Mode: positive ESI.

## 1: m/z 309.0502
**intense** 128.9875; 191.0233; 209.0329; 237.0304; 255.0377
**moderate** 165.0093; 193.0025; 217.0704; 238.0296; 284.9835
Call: Precursor loses C6H12O6 to 128.9875. Elutes at 0.3 min.

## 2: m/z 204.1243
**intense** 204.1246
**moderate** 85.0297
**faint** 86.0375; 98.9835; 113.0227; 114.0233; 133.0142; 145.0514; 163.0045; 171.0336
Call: Precursor loses C3H9N to 145.0514. Composition C9H18NO4+; not identified further. This scan alone may not settle the call. Elutes at 0.4 min.

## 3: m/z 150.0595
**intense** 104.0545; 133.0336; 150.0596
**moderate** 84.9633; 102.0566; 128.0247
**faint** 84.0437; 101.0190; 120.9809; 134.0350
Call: Precursor loses NH3 to 133.0336, CH2O2 to 104.0545, CH4S to 102.0566. Elutes at 0.4 min.

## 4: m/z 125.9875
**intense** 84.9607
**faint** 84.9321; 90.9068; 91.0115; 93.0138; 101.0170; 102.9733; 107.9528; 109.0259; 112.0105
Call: Reads as inorganic or metal-containing ion. Elutes at 0.4 min.

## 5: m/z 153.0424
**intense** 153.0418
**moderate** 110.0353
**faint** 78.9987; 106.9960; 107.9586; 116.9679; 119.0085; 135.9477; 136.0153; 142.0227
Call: No annotation. Elutes at 0.5 min.

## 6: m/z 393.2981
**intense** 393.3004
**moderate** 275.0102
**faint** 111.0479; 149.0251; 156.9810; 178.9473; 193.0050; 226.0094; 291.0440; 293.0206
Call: Best ion formula, uncertain: C22H42NaO4+. Another ion of the same compound would help confirm this. Elutes at 0.5 min.

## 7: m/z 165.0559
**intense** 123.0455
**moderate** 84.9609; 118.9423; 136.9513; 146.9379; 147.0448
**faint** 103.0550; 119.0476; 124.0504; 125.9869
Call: Precursor loses C2H2O to 123.0455. Elutes at 0.5 min.

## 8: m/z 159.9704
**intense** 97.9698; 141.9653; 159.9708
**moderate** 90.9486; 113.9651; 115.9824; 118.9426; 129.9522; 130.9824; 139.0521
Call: Precursor loses CO2 to 115.9824, CH2O2 to 113.9651. Best ion formula, uncertain: C4H2NO4S+. This scan alone may not settle the call. Some main peaks are unassigned, so the spectrum may be mixed. Elutes at 0.6 min.

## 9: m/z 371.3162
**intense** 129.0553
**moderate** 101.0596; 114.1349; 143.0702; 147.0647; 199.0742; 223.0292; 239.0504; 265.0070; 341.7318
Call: Assigned ions: 143.0702 C7H11O3+, 129.0553 C6H9O3+, 101.0596 C5H9O2+. Composition C22H43O4+; not identified further. Some main peaks are unassigned, so the spectrum may be mixed. Elutes at 0.6 min.

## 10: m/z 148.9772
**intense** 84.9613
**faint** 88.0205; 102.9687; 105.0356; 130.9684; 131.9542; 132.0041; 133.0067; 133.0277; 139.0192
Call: Probably not a sample metabolite as such: iron adduct ion, FeC2H7NO3+. This scan alone may not settle the call. Elutes at 0.6 min.

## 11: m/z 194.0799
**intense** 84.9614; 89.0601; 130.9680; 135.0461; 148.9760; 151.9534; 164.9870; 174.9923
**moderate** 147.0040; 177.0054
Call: Best ion formula, uncertain: C10H12NO3+. This spectrum alone may not be enough to confirm it. Some main peaks are unassigned, so the spectrum may be mixed. Elutes at 0.7 min.

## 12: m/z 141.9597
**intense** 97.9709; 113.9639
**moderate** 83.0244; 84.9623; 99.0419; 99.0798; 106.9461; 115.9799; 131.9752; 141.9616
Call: Reads as inorganic or metal-containing ion. Elutes at 0.7 min.

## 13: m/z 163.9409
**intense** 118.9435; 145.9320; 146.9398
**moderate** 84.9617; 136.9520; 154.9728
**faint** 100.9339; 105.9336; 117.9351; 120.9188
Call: Reads as inorganic or metal-containing ion. Elutes at 0.7 min.

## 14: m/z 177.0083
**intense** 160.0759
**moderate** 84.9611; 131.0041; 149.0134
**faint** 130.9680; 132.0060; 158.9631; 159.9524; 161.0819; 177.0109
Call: Probably not a sample metabolite as such: iron adduct ion, FeC5H10N2Na+. This scan alone may not settle the call. Elutes at 0.8 min.

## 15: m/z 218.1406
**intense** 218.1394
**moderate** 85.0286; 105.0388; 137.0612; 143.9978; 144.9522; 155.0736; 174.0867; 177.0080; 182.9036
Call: No annotation. Elutes at 0.8 min.

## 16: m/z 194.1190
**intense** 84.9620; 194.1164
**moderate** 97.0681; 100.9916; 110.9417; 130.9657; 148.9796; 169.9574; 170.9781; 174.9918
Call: No annotation. Elutes at 0.8 min.

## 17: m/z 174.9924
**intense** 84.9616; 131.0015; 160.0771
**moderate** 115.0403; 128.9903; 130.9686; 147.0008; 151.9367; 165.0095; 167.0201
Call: Probably not a sample metabolite as such: calcium adduct ion, CaC4H7O5+. This scan alone may not settle the call. Elutes at 0.8 min.

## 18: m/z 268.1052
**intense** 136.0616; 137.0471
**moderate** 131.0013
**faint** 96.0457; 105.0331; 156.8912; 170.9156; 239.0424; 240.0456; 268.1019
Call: Best ion formula, uncertain: C10H14N5O4+. Elutes at 1.0 min.

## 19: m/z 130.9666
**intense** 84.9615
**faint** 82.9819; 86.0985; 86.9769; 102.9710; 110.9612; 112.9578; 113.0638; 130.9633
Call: Reads as inorganic or metal-containing ion. This scan alone may not settle the call. Elutes at 1.0 min.

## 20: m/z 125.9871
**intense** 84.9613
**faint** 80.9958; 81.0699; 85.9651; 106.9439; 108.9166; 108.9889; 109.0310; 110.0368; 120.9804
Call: Reads as inorganic or metal-containing ion. Elutes at 1.0 min.

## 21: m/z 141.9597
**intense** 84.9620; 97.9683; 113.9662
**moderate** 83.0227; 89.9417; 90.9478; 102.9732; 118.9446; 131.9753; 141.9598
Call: Reads as inorganic or metal-containing ion. Elutes at 1.1 min.

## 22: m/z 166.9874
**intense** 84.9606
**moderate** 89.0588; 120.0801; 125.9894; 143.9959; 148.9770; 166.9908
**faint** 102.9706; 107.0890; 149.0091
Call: Reads as inorganic or metal-containing ion. Elutes at 1.1 min.

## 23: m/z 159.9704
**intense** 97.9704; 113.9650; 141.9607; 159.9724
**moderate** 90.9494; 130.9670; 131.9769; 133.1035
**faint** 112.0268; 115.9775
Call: Reads as inorganic or metal-containing ion. Elutes at 1.1 min.

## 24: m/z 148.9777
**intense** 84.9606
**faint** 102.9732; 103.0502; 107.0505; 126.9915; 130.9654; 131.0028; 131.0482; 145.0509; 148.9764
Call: Probably not a sample metabolite as such: iron adduct ion, FeC2H7NO3+. Elutes at 1.2 min.

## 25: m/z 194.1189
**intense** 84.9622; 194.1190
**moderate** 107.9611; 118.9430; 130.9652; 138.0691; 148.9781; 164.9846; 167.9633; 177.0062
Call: Best ion formula, uncertain: C11H16NO2+. This scan alone may not settle the call. Some main peaks are unassigned, so the spectrum may be mixed. Elutes at 1.2 min.

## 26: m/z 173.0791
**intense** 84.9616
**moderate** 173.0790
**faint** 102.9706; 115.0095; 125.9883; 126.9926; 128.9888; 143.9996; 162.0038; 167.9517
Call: Reads as inorganic or metal-containing ion. This scan alone may not settle the call. Elutes at 1.2 min.

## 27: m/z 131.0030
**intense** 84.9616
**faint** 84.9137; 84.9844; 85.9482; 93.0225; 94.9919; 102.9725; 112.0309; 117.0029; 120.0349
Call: Reads as inorganic or metal-containing ion. Elutes at 1.3 min.

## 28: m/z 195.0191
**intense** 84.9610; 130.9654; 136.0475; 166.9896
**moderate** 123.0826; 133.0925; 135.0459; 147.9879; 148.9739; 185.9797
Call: Reads as inorganic or metal-containing ion. This scan alone may not settle the call. Elutes at 1.3 min.

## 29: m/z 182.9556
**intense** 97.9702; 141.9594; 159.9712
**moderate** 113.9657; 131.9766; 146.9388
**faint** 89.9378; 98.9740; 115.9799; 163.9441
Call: Reads as inorganic or metal-containing ion. Elutes at 1.5 min.

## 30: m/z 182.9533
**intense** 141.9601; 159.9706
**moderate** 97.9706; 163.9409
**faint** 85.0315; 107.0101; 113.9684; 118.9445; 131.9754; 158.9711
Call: Reads as inorganic or metal-containing ion. Elutes at 1.5 min.

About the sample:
Organism or sample type: Mus musculus
MS platform: maXis 4G
Study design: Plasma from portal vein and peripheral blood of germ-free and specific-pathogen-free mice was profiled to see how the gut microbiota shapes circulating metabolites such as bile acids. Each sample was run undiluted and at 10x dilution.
Sample metadata: extract: methanol; dose: 10x dilution; material: portal vein blood plasma; setting: germ-free
Dataset: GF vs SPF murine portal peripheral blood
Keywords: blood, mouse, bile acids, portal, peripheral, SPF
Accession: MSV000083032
